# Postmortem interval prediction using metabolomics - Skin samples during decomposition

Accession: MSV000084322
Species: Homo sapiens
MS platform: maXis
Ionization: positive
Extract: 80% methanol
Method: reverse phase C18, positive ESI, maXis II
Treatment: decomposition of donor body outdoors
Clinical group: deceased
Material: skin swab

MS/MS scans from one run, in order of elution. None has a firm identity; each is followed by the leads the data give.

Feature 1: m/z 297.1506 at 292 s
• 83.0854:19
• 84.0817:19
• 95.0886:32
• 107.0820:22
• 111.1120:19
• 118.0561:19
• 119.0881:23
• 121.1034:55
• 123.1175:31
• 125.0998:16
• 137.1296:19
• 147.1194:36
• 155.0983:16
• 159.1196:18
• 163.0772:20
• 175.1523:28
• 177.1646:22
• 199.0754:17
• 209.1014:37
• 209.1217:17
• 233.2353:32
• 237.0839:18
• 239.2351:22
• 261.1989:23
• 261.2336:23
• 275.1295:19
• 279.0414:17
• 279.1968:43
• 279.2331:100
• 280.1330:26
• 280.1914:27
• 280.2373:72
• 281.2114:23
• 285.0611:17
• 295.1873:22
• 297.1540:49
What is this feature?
By mass alone: 123.1175 C9H15+, 84.0817 C5H10N+, 83.0854 C6H11+. Possible markers: 84.0817 (lysine or pipecolate immonium).

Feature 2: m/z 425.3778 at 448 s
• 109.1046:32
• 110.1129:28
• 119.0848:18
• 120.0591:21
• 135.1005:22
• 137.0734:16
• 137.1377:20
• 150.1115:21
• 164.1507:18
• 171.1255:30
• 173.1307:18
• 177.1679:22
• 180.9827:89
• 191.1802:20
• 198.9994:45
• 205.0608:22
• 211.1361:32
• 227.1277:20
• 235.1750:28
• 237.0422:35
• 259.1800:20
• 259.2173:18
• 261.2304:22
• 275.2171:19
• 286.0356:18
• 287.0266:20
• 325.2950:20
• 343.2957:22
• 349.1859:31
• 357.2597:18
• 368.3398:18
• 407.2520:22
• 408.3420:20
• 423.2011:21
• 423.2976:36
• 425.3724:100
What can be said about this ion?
By mass alone: 150.1115 C6H16NO3+, 135.1005 C6H15O3+.

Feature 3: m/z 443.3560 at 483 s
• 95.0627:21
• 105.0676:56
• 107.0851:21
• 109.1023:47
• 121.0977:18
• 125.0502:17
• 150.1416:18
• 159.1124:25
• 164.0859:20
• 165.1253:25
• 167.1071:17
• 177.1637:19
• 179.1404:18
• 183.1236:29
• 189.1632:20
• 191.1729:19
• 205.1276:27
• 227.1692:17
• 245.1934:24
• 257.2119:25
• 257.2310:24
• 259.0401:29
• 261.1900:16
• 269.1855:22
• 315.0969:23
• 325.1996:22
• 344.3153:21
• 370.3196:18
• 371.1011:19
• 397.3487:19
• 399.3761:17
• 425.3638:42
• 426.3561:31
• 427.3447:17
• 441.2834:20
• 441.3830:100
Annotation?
Neutral losses: CH2O2 to 397.3487. By mass alone: 109.1023 C8H13+.

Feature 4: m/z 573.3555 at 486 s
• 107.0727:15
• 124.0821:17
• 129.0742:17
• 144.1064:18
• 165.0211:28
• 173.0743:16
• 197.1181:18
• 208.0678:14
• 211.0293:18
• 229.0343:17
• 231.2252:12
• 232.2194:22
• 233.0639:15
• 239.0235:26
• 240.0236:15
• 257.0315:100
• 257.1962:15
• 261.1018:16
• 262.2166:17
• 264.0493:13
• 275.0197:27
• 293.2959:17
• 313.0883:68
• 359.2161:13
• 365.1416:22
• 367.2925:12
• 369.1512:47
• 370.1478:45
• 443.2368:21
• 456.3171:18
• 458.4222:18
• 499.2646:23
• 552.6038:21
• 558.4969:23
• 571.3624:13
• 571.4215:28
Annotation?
Best ion formula, uncertain: C30H53O10+. This scan alone may not settle the call. Some main peaks are unassigned, so the spectrum may be mixed.
